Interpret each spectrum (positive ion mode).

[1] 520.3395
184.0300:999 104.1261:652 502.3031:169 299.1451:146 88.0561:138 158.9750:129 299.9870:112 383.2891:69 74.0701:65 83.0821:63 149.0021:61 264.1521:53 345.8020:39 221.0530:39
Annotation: Ion formula probably C26H51NO7P+. Observed at 2773 s.

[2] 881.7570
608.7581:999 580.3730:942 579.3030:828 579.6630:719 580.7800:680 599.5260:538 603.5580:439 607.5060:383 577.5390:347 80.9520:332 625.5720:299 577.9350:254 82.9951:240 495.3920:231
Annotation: Ion formula probably C55H102NaO6+. Another ion of the same compound would help confirm this. Observed at 2774 s.

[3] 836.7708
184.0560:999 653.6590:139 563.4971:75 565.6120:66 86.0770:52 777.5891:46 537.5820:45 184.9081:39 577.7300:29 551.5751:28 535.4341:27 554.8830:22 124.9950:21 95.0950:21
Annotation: Ion formula probably C52H102NO6+. Some main peaks are unassigned, so the spectrum may be mixed. Observed at 2774 s.

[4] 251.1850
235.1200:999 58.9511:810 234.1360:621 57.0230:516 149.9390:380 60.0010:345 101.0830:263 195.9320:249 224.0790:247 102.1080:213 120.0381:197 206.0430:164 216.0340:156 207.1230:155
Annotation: No annotation. Observed at 2775 s.

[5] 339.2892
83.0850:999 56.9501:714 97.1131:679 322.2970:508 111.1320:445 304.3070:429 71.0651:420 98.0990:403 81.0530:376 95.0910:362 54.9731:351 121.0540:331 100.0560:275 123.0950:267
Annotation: Ion formula probably C21H39O3+. Some main peaks are unassigned, so the spectrum may be mixed. Observed at 2775 s.

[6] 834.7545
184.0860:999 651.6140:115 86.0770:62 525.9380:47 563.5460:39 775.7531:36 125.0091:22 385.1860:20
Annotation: Ion formula probably C52H100NO6+. Some main peaks are unassigned, so the spectrum may be mixed. Observed at 2775 s.

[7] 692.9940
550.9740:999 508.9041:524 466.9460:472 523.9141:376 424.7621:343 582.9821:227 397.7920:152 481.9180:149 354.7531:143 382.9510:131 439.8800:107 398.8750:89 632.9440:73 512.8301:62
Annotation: Likely inorganic or metal-containing ion. Confidence 0.65. Observed at 2775 s.

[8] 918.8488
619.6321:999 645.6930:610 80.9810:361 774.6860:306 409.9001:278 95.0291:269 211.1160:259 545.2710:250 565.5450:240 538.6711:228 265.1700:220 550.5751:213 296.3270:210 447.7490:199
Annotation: Ion formula probably C58H112NO6+. Some main peaks are unassigned, so the spectrum may be mixed. Observed at 2775 s.

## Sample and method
Sample origin: Homo sapiens
Mass spectrometer: Orbitrap Eclipse
Method: MS/MS in quadrupole linear ion trap
Material: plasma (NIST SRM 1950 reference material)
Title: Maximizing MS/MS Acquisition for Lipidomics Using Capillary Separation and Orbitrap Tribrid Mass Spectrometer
Tags: lipidomics, nanoLC, tribrid instrument
